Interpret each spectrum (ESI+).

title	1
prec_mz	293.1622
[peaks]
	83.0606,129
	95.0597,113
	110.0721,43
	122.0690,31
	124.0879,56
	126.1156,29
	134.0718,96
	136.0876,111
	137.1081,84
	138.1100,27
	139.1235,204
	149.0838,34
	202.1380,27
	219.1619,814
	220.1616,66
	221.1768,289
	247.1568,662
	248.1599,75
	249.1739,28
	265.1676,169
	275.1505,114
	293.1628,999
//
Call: Ion formula C14H21N4O3+; adduct and structure open. Class: Carboxylic acids and derivatives. Confidence 0.99. Retention time: 1.0 min.
Possible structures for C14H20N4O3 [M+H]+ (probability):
- 0.10 CC(C)CC1NC=CN(C(Cc2cnc[nH]2)C(=O)O)C1=O (in silico)
- 0.90 other

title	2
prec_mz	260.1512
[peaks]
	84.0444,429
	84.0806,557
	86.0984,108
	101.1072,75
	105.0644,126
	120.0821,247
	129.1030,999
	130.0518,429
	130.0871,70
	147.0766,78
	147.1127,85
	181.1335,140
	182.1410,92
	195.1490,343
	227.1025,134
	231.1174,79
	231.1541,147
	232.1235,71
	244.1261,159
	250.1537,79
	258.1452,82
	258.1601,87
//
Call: Best ion formula, uncertain: C13H18N5O+. The call may need more than this one scan. Confidence 0.75. Retention time: 1.0 min.
Possible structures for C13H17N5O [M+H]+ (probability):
- 0.44 1,N6-Hydroxy-epoxyoctenal-adenine, CCCCCC(O)c1cnc2c3[nH]cnc3ncn12
- 0.56 other

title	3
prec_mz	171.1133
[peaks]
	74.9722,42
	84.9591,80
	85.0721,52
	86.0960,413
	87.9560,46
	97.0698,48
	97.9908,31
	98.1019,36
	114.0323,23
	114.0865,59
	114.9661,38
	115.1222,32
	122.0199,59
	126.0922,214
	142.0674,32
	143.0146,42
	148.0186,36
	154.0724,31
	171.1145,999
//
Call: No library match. Candidate ion formulas, none certain: C8H15N2O2+ (33% of fragment height). Losses from the precursor: CH3NO to 126.0922. By mass alone: 115.1222 C6H15N2+, 86.0960 C5H12N+. Retention time: 1.0 min.

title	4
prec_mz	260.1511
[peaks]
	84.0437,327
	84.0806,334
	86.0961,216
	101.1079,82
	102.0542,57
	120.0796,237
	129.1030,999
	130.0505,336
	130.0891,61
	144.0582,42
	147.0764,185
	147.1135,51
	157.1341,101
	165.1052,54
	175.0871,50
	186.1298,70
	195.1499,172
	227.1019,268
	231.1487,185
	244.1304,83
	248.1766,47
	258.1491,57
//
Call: Best ion formula, uncertain: C13H18N5O+. The call may need more than this one scan. Confidence 0.74. Retention time: 1.0 min.
Possible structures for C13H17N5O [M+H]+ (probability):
- 0.44 1,N6-Hydroxy-epoxyoctenal-adenine, CCCCCC(O)c1cnc2c3[nH]cnc3ncn12
- 0.56 other

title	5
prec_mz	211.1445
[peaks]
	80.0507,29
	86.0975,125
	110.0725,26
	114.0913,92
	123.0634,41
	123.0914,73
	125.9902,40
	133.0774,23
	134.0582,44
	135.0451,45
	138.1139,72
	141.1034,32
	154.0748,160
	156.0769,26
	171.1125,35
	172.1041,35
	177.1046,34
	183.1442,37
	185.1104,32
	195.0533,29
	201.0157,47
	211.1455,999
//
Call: Ion C11H19N2O2+, likely [M+H]+ of C11H18N2O2; structure open. Class: Carboxylic acids and derivatives. Confidence 0.79. Retention time: 1.0 min.
Possible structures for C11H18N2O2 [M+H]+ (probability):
- 0.43 Cyclo(proline-leucine), CC(C)CC1NC(=O)C2CCCN2C1=O
- 0.03 CCCCC1NC(=O)C2CCCN2C1=O
- 0.54 other

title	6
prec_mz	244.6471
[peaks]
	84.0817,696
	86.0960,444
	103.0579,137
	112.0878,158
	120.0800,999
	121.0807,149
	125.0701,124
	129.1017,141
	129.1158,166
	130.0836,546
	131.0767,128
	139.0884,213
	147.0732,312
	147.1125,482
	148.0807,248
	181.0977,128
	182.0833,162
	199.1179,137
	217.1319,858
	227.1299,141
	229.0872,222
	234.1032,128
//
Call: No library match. No formula scored well. Retention time: 1.1 min.

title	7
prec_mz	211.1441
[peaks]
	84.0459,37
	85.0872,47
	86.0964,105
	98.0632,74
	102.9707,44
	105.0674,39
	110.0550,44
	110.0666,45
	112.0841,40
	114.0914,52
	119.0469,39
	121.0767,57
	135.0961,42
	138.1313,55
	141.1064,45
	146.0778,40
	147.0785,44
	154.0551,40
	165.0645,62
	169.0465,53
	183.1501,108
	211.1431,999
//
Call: Tentatively Cyclo(proline-leucine), CC(C)CC1NC(=O)C2CCCN2C1=O or a related isomer (C11H18N2O2, [M+H]+). Retention time: 1.1 min.

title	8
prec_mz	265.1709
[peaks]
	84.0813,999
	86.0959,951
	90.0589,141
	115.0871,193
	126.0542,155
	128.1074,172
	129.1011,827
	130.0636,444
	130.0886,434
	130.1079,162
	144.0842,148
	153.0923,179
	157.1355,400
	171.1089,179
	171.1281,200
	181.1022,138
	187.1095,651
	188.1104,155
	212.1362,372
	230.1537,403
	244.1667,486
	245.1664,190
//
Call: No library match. No formula scored well. By mass alone: 115.0871 C5H11N2O+, 86.0959 C5H12N+, 84.0813 C5H10N+. Retention time: 1.1 min.

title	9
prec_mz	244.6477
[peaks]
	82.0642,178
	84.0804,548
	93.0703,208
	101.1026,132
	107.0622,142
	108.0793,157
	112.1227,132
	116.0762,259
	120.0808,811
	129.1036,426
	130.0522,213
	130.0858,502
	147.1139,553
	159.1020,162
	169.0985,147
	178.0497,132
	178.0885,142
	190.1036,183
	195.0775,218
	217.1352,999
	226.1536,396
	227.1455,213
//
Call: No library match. No formula scored well. Retention time: 1.1 min.

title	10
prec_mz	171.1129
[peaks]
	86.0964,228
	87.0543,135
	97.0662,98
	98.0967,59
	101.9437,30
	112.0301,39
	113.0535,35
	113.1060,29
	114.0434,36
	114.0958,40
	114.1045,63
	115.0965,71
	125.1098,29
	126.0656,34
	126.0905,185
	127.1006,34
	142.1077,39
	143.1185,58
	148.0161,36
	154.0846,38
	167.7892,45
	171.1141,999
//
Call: Ion C8H15N2O2+, likely [M+H]+ of C8H14N2O2; structure open. Confidence 0.90. Retention time: 1.1 min.
Possible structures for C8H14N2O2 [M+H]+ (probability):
- 0.25 Levetiracetam, CCC(C(N)=O)N1CCCC1=O
- 0.09 3-(2-methylpropyl)piperazine-2,5-dione, CC(C)CC1NC(=O)CNC1=O
- 0.05 3-butylpiperazine-2,5-dione, CCCCC1NC(=O)CNC1=O
- 0.61 other

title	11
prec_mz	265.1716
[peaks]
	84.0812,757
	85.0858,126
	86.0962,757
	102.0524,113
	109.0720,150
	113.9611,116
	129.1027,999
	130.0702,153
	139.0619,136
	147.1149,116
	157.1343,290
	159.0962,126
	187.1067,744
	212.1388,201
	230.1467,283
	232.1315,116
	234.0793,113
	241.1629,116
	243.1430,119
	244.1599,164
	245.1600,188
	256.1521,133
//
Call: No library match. No formula scored well. By mass alone: 86.0962 C5H12N+, 84.0812 C5H10N+. Retention time: 1.1 min.

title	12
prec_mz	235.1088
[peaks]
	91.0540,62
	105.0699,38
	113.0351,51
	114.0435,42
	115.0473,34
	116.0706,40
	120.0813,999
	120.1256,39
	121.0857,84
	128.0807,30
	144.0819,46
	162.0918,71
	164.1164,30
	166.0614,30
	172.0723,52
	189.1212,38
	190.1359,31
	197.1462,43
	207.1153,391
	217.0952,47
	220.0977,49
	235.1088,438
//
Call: [M+H]+ of C12H14N2O3; probably CYCLO(-PHE-SER), O=C1NC(Cc2ccccc2)C(=O)NC1CO or a near isomer. Class: Carboxylic acids and derivatives. Confidence 0.70. Retention time: 1.1 min.
Possible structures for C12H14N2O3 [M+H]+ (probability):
- 0.70 CYCLO(-PHE-SER), O=C1NC(Cc2ccccc2)C(=O)NC1CO
- 0.30 other

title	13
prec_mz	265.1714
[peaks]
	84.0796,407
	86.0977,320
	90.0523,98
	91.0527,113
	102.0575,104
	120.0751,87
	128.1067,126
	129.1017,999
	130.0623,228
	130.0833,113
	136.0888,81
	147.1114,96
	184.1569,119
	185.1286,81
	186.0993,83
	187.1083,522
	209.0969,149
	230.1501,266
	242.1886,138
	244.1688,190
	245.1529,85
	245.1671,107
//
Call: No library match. No formula scored well. By mass alone: 86.0977 C5H12N+, 84.0796 C5H10N+. Retention time: 1.1 min.

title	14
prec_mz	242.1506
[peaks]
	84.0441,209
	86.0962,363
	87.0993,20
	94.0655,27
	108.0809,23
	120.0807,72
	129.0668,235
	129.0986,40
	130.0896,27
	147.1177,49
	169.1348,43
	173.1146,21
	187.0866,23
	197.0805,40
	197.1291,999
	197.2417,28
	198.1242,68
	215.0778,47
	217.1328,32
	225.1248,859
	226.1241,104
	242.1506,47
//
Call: Tentatively CC(C)CC1NC(=O)C(CCC(N)=O)NC1=O or a related isomer (C11H19N3O3, [M+H]+). Class: Carboxylic acids and derivatives. Confidence 0.62. Retention time: 1.1 min.
Possible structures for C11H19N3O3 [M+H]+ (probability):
- 0.62 CC(C)CC1NC(=O)C(CCC(N)=O)NC1=O
- 0.03 3-(5-butan-2-yl-3,6-dioxopiperazin-2-yl)propanamide, CCC(C)C1NC(=O)C(CCC(N)=O)NC1=O (in silico)
- 0.35 other

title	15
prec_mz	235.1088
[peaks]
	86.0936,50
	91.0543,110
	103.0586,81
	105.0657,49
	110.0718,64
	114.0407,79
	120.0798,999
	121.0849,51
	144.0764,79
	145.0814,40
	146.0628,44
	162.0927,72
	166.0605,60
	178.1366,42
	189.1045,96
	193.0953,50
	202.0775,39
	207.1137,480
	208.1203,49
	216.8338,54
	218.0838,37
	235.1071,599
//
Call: [M+H]+ of C12H14N2O3; probably CYCLO(-PHE-SER), O=C1NC(Cc2ccccc2)C(=O)NC1CO or a near isomer. Confidence 0.71. Retention time: 1.1 min.
Possible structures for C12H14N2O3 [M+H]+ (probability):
- 0.71 CYCLO(-PHE-SER), O=C1NC(Cc2ccccc2)C(=O)NC1CO
- 0.29 other

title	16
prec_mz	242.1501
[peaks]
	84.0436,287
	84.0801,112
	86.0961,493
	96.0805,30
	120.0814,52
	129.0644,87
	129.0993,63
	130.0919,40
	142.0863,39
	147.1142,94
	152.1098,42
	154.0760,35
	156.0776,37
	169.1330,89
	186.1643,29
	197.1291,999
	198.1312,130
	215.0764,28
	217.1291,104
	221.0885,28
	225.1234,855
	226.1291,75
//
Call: Tentatively CC(C)CC1NC(=O)C(CCC(N)=O)NC1=O or a related isomer (C11H19N3O3, [M+H]+). Class: Carboxylic acids and derivatives. Confidence 0.60. Retention time: 1.1 min.
Possible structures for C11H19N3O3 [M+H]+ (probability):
- 0.60 CC(C)CC1NC(=O)C(CCC(N)=O)NC1=O
- 0.03 3-(5-butan-2-yl-3,6-dioxopiperazin-2-yl)propanamide, CCC(C)C1NC(=O)C(CCC(N)=O)NC1=O (in silico)
- 0.37 other

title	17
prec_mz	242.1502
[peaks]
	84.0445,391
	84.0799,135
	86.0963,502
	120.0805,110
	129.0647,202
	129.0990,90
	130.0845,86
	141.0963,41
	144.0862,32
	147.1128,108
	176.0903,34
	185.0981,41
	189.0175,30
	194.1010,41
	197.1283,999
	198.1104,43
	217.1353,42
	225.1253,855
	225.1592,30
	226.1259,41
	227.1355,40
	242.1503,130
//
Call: Tentatively CC(C)CC1NC(=O)C(CCC(N)=O)NC1=O or a related isomer (C11H19N3O3, [M+H]+). Class: Carboxylic acids and derivatives. Confidence 0.61. Retention time: 1.1 min.
Possible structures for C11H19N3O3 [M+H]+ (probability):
- 0.61 CC(C)CC1NC(=O)C(CCC(N)=O)NC1=O
- 0.03 3-(5-butan-2-yl-3,6-dioxopiperazin-2-yl)propanamide, CCC(C)C1NC(=O)C(CCC(N)=O)NC1=O (in silico)
- 0.36 other

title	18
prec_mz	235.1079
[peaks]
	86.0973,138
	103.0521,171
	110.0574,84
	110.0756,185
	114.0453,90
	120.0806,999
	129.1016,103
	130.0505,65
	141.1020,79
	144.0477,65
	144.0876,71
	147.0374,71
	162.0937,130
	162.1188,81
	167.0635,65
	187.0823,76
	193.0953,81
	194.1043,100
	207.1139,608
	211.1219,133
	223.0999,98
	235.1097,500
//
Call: Ion C12H15N2O3+, likely [M+H]+ of C12H14N2O3; structure open. Confidence 0.84. Retention time: 1.1 min.

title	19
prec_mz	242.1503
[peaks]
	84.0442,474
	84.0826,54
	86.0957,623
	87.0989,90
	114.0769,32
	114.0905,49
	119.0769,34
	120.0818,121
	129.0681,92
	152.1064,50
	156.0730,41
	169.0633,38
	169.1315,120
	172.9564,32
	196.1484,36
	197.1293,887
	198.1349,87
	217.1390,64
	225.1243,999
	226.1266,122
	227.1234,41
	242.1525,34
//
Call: Tentatively CC(C)CC1NC(=O)C(CCC(N)=O)NC1=O or a related isomer (C11H19N3O3, [M+H]+). Class: Carboxylic acids and derivatives. Confidence 0.60. Retention time: 1.2 min.
Possible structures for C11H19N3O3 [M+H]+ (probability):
- 0.60 CC(C)CC1NC(=O)C(CCC(N)=O)NC1=O
- 0.03 3-(5-butan-2-yl-3,6-dioxopiperazin-2-yl)propanamide, CCC(C)C1NC(=O)C(CCC(N)=O)NC1=O (in silico)
- 0.37 other

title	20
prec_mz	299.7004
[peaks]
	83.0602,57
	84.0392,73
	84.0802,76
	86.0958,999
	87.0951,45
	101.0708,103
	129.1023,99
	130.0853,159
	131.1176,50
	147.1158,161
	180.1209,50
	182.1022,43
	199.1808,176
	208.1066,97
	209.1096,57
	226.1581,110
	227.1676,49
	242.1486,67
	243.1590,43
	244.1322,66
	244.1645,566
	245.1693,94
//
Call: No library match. No formula scored well. By mass alone: 86.0958 C5H12N+, 84.0802 C5H10N+. Retention time: 1.2 min.

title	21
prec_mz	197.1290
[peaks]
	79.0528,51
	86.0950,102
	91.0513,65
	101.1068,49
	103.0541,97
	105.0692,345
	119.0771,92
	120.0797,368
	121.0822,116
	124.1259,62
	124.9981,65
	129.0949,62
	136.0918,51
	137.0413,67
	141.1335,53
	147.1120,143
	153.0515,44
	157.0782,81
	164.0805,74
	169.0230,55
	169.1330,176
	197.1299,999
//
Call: Best ion formula, uncertain: C10H17N2O2+. Confidence 0.64. Retention time: 1.2 min.

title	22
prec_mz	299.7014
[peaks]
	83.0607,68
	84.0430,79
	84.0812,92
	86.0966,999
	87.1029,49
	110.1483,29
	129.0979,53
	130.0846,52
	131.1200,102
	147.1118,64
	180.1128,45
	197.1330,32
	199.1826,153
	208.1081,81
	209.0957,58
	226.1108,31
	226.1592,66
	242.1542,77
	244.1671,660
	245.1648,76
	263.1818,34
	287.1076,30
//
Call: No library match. No formula scored well. By mass alone: 86.0966 C5H12N+, 84.0812 C5H10N+, 83.0607 C4H7N2+. Retention time: 1.2 min.

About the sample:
Organism listed for the study: Escherichia coli
Acquired on: maXis 4G
Sample: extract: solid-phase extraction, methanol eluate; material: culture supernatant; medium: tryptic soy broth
Project: AMG Bloom Attack
Keywords: bacteria, cultures, bloom
Repository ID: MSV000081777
